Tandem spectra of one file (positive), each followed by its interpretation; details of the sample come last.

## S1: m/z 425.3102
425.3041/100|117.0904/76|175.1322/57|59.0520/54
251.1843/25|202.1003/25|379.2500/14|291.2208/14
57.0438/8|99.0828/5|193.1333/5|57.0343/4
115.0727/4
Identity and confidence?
Small ions: 57.0438 C2H5N2+, 57.0343 C3H5O+. Retention time: 16.1 min.

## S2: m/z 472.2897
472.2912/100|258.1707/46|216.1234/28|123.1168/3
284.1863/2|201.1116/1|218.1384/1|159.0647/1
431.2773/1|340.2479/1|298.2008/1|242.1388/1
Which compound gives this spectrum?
Ranked ion formulas (unconfirmed): C24H42NO8+, score 0.43. Retention time: 16.2 min.

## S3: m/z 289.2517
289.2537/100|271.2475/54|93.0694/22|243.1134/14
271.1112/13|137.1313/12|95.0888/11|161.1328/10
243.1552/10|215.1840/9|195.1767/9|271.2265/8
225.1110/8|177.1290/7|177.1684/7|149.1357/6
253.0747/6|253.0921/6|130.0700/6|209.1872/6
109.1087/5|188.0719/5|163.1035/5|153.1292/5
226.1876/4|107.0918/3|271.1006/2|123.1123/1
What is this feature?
Ion formula probably C20H33O+. Retention time: 16.2 min.

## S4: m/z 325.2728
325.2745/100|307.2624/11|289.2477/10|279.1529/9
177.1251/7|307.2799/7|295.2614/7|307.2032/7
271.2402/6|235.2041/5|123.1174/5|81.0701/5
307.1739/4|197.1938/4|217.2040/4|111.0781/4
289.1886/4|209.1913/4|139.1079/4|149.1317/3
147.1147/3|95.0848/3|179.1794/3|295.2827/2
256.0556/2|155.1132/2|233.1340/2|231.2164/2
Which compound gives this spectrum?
Ion formula probably C20H37O3+. Retention time: 16.2 min.

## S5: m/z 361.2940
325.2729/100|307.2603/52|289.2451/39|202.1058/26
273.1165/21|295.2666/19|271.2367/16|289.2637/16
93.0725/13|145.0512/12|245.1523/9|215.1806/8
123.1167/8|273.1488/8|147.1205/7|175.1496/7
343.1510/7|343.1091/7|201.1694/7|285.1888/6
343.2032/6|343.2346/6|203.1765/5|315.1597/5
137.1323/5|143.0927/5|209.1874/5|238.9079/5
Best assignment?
Ion formula probably C20H41O5+. Retention time: 16.2 min.

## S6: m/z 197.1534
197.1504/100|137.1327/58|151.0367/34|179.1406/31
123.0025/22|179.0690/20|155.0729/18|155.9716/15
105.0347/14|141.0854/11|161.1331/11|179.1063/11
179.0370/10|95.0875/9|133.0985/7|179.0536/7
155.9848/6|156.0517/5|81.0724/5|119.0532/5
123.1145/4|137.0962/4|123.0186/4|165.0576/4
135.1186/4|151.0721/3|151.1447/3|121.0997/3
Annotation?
Precursor loses 2 H2O to 161.1331, C2H4O2 to 137.1327. Small ions: 135.1186 C10H15+. Retention time: 16.2 min.

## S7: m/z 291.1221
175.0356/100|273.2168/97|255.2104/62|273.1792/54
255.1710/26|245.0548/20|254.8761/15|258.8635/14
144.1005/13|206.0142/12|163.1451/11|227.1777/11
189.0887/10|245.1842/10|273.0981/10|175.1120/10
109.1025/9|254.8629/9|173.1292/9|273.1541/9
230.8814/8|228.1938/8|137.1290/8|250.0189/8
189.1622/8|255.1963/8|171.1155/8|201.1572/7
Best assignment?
Small ions: 109.1025 C8H13+. Retention time: 16.2 min.

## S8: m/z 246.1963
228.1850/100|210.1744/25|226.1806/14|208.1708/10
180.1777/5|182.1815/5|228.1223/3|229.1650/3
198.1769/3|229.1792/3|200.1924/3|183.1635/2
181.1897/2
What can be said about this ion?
Precursor loses H2O to 228.1850, 2 H2O to 210.1744. Retention time: 16.3 min.

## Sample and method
Source: Aspergillus sydowii
Instrument: TripleTOF 5600
Preparation in this study: Cell-free supernatant lyophilized, extracted with cold acetone, resuspended in water:acetonitrile 95:5. Phenyl-Hexyl nanoLC, TripleTOF 5600+ ESI positive, data-dependent acquisition.
Strain: EXF-12860
Treatment: 1 M NaCl (optimal)
Time: 4 days
Method: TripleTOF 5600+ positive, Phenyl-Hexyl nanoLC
Material: culture supernatant
Data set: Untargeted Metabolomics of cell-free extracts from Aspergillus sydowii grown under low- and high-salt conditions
Tags: untargeted metabolomics, exometabolome, aspergillus
Repository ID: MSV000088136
